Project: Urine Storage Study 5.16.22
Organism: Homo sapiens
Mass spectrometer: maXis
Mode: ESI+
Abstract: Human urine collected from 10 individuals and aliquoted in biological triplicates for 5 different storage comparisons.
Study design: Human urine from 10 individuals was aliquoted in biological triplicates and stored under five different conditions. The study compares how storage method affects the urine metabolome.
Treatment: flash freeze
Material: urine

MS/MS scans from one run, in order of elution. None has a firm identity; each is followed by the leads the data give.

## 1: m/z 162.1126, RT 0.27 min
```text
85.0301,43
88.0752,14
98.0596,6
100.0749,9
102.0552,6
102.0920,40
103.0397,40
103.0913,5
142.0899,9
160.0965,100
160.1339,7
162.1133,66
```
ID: Composition C7H16NO3+; not identified further.

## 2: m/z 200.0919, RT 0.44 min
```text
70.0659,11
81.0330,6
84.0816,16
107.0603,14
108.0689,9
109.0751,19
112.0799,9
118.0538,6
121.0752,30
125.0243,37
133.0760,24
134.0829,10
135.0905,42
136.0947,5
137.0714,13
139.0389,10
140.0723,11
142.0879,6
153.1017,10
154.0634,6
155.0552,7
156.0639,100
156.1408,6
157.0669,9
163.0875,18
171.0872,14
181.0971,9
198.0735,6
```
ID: Tentative composition C9H14NO4+. Much of the strong signal is not assigned to this ion.

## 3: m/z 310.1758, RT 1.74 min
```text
83.0612,5 C4H7N2+
84.0438,15 C4H6NO+
91.0547,15 C7H7+
123.0786,6
129.0651,10 C5H9N2O2+
130.0497,100 C5H8NO3+
131.0531,6
136.0767,11 C8H10NO+
147.0770,8 C5H11N2O3+
163.0068,6
180.0114,12
181.0172,12
204.1026,4 C12H14NO2+
206.0447,6
224.0694,5
241.0915,18
242.0756,10
265.0922,33
```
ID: Tentative composition C15H24N3O4+.

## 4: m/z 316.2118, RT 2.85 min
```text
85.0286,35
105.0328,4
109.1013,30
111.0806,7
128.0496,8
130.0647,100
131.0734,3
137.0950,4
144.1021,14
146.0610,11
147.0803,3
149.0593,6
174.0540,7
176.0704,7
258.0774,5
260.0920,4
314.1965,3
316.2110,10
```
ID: By mass alone: 144.1021 C7H14NO2+, 111.0806 C7H11O+, 109.1013 C8H13+, 85.0286 C4H5O2+.

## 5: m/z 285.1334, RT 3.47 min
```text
81.0324,5
83.0855,6 C6H11+
85.0285,73 C4H5O2+
86.0303,8
105.0702,9 C8H9+
107.0493,5 C7H7O+
121.0635,10
123.0419,6
125.0945,7
133.0638,6
147.0427,6
149.0972,7 C10H13O+
153.0523,10
163.0742,10
164.0720,7
165.0553,100 C9H9O3+
166.0583,8
175.1103,6
189.0436,6
189.0969,8
189.1329,5
193.0537,6
193.0872,5
193.1244,5
203.1096,10
207.1008,32 C12H15O3+ (loss of C2H6O3)
221.1206,5
227.1284,19 C12H19O4+ (loss of C2H2O2)
```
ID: [M+H]+ of C14H20O6; best candidate, uncertain: Cc1c(CCCC(C)O)oc(CCC(=O)O)c1C(=O)O. This scan alone may not settle the call.
Possible structures for C14H20O6 [M+H]+ (probability): Cc1c(CCCC(C)O)oc(CCC(=O)O)c1C(=O)O: 0.53; not listed: 0.47

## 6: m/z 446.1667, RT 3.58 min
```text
107.0877,3
125.0975,3
135.0814,3
137.0585,8
145.0641,4
151.0388,5 C8H7O3+
157.0665,3
161.0960,8 C11H13O+
171.0803,12 C12H11O+
175.1494,3
189.0910,12 C12H13O2+
199.0763,4 C13H11O2+
203.1405,3
207.1018,7 C12H15O3+
217.0839,7
219.1361,4
233.1171,7 C14H17O3+
235.0967,100 C13H15O4+
235.1364,4
236.1015,19
237.1452,4
253.1042,5
269.1253,5
271.1124,3
```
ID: Ion C19H28NO11+, likely [M+NH4]+ of C19H24O11; structure open.

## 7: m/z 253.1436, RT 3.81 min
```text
81.0695,9 C6H9+
85.0292,5 C4H5O2+
91.0544,8 C7H7+
93.0692,8 C7H9+
95.0844,7
107.0854,5 C8H11+
109.0657,8 C7H9O+
109.1007,5 C8H13+
119.0874,12
123.0794,8
129.0707,8 C10H9+
131.0858,11 C10H11+
133.0662,5
133.0997,8
137.0596,100 C8H9O2+
138.0625,16
139.0654,5
143.0820,5
145.1047,8
147.0797,7 C10H11O+
147.1156,10
151.0762,10 C9H11O2+
163.1095,4
173.1366,5
175.1139,6
189.1293,5
193.1262,7
208.1460,4
```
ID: Ion C14H21O4+, likely [M+H]+ of C14H20O4; structure open.

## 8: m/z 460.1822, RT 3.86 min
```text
151.0754,100 C9H11O2+
152.0788,14
185.0972,3
203.0694,5
229.1213,4
247.1344,17
248.1387,3
249.1124,22 C14H17O4+
265.1447,4
287.1257,3
288.1587,5
458.2947,3
```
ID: Tentative composition C20H30NO11+.

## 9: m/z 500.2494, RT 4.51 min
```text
135.1165,6 C10H15+
141.0189,4
144.1027,4
149.0960,5 C10H13O+
151.0767,16
152.0802,5
162.1124,100 C7H16NO3+
163.1159,4
177.0892,5
180.1033,4
191.1088,5
201.1589,5
209.0773,4
210.1133,5 C11H16NO3+
237.1487,5 C14H21O3+
238.0540,6
247.0097,12 C8H7O9+
255.1729,4
263.1866,4
271.1669,5
273.0233,17
275.0209,6
289.1821,6
309.2543,8
316.1504,4
355.2645,6
442.1916,8
465.1883,7
```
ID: Composition C24H38NO10+; not identified further. This scan alone may not settle the call.

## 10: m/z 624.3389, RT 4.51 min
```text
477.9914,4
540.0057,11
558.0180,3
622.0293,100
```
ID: Tentative composition C32H50NO11+. This scan alone may not settle the call. Much of the strong signal is not assigned to this ion.

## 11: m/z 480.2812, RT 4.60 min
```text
81.0702,17 C6H9+
93.0695,14 C7H9+
95.0867,19
97.0651,16 C6H9O+
107.0858,12 C8H11+
109.1008,15 C8H13+
121.1005,29 C9H13+
123.1162,31 C9H15+
125.0606,10 C7H9O2+
135.1172,48 C10H15+
137.0966,16 C9H13O+
141.0195,36
145.1024,10
149.0978,13
149.1327,11 C11H17+
157.0875,12
181.1217,12 C11H17O2+
189.1627,14
205.1958,57 C15H25+
207.1744,18 C14H23O+
215.1800,26 C16H23+
216.1825,10
233.1899,45 C16H25O+
251.2012,100 C16H27O2+
252.2014,17
269.2117,15 C16H29O3+
287.0036,12
288.9965,17
```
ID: Ion C22H42NO10+, likely [M+NH4]+ of C22H38O10; structure open.

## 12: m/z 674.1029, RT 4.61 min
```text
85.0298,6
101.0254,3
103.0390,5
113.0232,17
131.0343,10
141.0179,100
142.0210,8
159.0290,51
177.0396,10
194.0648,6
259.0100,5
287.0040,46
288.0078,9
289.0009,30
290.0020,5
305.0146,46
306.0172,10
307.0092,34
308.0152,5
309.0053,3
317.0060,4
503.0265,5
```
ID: By mass alone: 159.0290 C6H7O5+, 131.0343 C5H7O4+, 113.0232 C5H5O3+.

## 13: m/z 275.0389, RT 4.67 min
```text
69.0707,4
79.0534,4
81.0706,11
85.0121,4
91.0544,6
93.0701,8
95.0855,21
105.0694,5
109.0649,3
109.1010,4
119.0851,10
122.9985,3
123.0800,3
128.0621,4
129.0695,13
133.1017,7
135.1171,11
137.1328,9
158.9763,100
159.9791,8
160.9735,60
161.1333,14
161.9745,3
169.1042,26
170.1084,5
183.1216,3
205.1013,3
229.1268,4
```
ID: Tentative composition C16H13Cl2+.

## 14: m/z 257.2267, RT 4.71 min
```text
67.0555,8
79.0553,16
81.0702,25 C6H9+
83.0867,19
91.0545,17 C7H7+
93.0687,18
95.0844,27
96.0891,5
105.0713,33
106.0729,7
107.0858,22 C8H11+
109.0997,18
119.0853,38 C9H11+
121.1019,32 C9H13+
133.1023,22 C10H13+
135.1165,26 C10H15+
145.1004,15 C11H13+
147.1159,100
148.1204,8
149.1329,33 C11H17+
159.1183,8
161.1321,60 C12H17+ (loss of C7H12)
162.1363,6
163.1495,10
175.1476,25 C13H19+ (loss of C6H10)
187.1499,13
201.1632,27 C15H21+ (loss of C4H8)
257.2279,58 precursor
```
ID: Composition C19H29+; not identified further.
Possible structures (probability): Androstane-3,17-diol, CC12CCC3C(CCC4CC(O)CCC43C)C1CCC2O as [M+H-2H2O]+: 0.17; CC12CCCC1C1CC=C3CC(O)CCC3(C)C1CC2 as [M+H-H2O]+: 0.09; CC12CCCC=C1CCC1C2CCC2(C)C(O)CCC12 as [M+H-H2O]+: 0.09; not listed: 0.65

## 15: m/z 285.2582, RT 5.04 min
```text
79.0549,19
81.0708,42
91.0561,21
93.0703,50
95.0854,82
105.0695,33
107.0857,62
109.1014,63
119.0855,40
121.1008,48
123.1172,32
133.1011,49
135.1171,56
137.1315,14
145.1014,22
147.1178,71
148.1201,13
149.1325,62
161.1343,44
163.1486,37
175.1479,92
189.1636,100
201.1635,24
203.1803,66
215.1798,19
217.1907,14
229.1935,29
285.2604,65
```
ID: Tentative formulas, best first: C21H33+ 0.78. Assuming C21H33+: assigned ions: 215.1798 C16H23+, 203.1803 C15H23+, 201.1635 C15H21+, 189.1636 C14H21+, 175.1479 C13H19+, 163.1486 C12H19+, 149.1325 C11H17+, 147.1178 C11H15+, 145.1014 C11H13+, 135.1171 C10H15+, 133.1011 C10H13+, 123.1172 C9H15+, 121.1008 C9H13+, 119.0855 C9H11+, 109.1014 C8H13+, 107.0857 C8H11+, 105.0695 C8H9+, 95.0854 C7H11+, 93.0703 C7H9+, 81.0708 C6H9+, 79.0549 C6H7+.

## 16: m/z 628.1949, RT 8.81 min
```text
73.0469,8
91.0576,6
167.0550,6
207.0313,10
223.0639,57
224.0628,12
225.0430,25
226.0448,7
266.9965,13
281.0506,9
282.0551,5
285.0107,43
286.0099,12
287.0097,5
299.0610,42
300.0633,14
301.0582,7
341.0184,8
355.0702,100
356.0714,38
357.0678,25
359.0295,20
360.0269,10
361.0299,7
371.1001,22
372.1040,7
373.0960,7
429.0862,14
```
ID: Likely siloxane background ion.

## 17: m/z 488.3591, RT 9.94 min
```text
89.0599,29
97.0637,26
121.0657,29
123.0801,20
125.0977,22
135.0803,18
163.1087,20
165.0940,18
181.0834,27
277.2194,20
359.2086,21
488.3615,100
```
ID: Tentative composition C26H50NO7+.

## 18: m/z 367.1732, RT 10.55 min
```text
103.0757,47 C5H11O2+
121.0630,46 C6H10NaO+
123.0419,50 C5H8NaO2+
123.0810,100 C8H11O+
179.0672,49 C8H12NaO3+
181.0826,75
183.0613,73
237.1128,58 C13H17O4+
284.2942,65
365.1932,75
```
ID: Tentative composition C17H28NaO7+. This spectrum alone may not be enough to confirm it.

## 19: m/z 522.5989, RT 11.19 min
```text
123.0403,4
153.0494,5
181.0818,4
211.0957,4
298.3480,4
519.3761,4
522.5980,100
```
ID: Composition C36H76N+; not identified further. This scan alone may not settle the call.

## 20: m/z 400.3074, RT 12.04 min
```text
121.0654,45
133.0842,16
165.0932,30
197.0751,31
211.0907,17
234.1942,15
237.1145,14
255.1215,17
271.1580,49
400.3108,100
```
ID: Tentative composition C22H42NO5+.
